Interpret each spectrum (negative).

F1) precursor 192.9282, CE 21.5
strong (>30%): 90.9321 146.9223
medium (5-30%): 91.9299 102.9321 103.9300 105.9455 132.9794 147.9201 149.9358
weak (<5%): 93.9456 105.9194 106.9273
Reads as inorganic or metal-containing ion. (p = 0.80). RT 8.3 min.

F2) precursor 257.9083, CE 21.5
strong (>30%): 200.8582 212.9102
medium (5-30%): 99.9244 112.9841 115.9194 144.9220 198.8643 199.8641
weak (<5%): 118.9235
Reads as inorganic or metal-containing ion. (p = 0.80). RT 8.3 min.

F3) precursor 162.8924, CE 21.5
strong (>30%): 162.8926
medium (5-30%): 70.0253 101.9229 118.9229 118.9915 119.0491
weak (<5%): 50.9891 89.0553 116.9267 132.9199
Reads as inorganic or metal-containing ion. A better scan would help confirm this. (p = 0.78). RT 8.3 min.

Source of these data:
Organism: Solanum lycopersicum
Mass spectrometer: Thermo Q Exactive Plus Orbitrap
Study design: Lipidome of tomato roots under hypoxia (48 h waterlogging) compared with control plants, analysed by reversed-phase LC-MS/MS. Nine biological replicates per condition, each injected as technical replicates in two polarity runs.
Run details: strain: Moneymaker; extract: isopropanol/chloroform/methanol lipid extraction; material: roots; treatment: hypoxia (48 h waterlogging); method: C30 reversed phase, negative mode
Project: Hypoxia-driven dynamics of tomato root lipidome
